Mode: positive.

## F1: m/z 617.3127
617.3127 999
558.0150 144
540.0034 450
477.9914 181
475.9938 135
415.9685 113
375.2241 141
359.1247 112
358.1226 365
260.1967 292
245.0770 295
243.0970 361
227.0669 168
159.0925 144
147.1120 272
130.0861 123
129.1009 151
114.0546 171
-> Low-mass fragments fit 147.1120 C6H15N2O2+, 114.0546 C5H8NO2+. No confident formula. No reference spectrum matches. Eluted at 135 s.

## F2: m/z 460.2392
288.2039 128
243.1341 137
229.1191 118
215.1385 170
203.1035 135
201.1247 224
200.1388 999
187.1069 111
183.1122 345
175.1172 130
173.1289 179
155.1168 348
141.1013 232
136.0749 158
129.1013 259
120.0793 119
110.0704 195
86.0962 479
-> Low-mass fragments fit 86.0962 C5H12N+. Possible markers: 86.0962 (leucine or isoleucine immonium). No confident formula. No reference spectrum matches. Eluted at 165 s.

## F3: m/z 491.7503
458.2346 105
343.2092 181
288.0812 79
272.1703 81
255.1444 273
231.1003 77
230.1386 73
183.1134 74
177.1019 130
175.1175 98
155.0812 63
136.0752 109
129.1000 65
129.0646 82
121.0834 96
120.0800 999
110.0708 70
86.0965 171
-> Low-mass fragments fit 86.0965 C5H12N+. Possible markers: 86.0965 (leucine or isoleucine immonium). No confident formula. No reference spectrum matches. Eluted at 165 s.

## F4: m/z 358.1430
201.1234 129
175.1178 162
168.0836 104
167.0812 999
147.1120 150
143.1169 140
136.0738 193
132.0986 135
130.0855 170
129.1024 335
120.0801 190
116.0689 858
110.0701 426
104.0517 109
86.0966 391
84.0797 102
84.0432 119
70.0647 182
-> Low-mass fragments fit 147.1120 C6H15N2O2+, 86.0966 C5H12N+, 84.0797 C5H10N+, 70.0647 C4H8N+. Possible markers: 86.0966 (leucine or isoleucine immonium), 70.0647 (proline immonium). No confident formula. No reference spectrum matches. Eluted at 168 s.

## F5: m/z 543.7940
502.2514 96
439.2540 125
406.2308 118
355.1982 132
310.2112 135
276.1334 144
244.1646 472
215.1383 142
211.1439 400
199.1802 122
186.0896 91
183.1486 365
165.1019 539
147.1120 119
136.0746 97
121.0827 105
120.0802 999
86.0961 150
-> Low-mass fragments fit 147.1120 C6H15N2O2+, 86.0961 C5H12N+. No confident formula. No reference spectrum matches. Eluted at 200 s.

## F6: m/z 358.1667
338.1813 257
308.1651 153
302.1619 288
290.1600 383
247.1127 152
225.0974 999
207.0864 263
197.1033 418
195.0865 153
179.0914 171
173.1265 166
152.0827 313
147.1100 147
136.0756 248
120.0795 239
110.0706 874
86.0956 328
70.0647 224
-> Low-mass fragments fit 86.0956 C5H12N+, 70.0647 C4H8N+. Possible markers: 86.0956 (leucine or isoleucine immonium), 70.0647 (proline immonium). No confident formula. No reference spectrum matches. Eluted at 207 s.

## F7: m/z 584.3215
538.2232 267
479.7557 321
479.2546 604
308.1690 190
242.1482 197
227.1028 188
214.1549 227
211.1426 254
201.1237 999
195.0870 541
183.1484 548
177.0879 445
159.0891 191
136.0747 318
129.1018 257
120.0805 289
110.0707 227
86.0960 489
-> Low-mass fragments fit 86.0960 C5H12N+. Possible markers: 86.0960 (leucine or isoleucine immonium). No confident formula. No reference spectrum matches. Eluted at 212 s.

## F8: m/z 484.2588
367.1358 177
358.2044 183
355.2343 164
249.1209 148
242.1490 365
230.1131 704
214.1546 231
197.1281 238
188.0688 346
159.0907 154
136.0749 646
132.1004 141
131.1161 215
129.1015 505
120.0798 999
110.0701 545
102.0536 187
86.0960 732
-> Low-mass fragments fit 102.0536 C4H8NO2+, 86.0960 C5H12N+. Possible markers: 86.0960 (leucine or isoleucine immonium). No confident formula. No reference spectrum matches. Eluted at 223 s.

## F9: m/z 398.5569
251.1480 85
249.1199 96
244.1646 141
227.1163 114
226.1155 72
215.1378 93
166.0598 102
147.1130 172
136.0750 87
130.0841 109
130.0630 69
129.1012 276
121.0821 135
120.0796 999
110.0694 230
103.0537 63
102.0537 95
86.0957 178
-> Low-mass fragments fit 103.0537 C8H7+, 102.0537 C4H8NO2+, 86.0957 C5H12N+. Possible markers: 86.0957 (leucine or isoleucine immonium). No confident formula. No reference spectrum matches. Eluted at 226 s.

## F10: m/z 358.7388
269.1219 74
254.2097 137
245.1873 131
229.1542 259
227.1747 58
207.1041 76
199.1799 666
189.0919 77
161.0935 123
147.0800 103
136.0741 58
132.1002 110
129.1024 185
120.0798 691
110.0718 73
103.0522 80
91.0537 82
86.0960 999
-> Low-mass fragments fit 91.0537 C7H7+, 86.0960 C5H12N+. Possible markers: 86.0960 (leucine or isoleucine immonium). No confident formula. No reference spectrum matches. Eluted at 227 s.

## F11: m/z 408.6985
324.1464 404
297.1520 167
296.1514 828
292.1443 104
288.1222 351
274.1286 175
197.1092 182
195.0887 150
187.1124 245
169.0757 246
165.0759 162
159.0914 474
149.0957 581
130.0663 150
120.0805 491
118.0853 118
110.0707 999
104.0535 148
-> Low-mass fragments fit 118.0853 C5H12NO2+. No confident formula. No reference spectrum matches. Eluted at 252 s.

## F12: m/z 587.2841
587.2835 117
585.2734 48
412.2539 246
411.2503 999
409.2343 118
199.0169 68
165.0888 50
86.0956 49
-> Ion formula probably C30H44NaO10+. (p = 0.72). Eluted at 343 s.
Assigned peaks: 165.0888: C8H14NaO2+; 411.2503: C24H36NaO4+; 587.2835: C30H44NaO10+ (precursor)

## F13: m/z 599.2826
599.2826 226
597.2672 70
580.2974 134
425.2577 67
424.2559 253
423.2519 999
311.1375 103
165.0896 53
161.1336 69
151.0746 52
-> Ion formula probably C34H37N4O6+. The selected precursor is its M+2 isotope peak. Eluted at 353 s.

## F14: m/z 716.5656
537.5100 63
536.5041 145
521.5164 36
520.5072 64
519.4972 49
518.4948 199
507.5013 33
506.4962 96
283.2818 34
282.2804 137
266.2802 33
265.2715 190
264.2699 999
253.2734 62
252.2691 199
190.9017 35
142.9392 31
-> Probably HexCer 34:1;O3, C40H77NO9, as [M+H]+. (p = 0.71). Eluted at 585 s.
Assigned peaks: 252.2691: C17H34N+; 264.2699: C18H34N+; 282.2804: C18H36NO+; 518.4948: C34H64NO2+; 520.5072: C34H66NO2+; 536.5041: C34H66NO3+

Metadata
Organism: Mus musculus
Instrument: impact
Study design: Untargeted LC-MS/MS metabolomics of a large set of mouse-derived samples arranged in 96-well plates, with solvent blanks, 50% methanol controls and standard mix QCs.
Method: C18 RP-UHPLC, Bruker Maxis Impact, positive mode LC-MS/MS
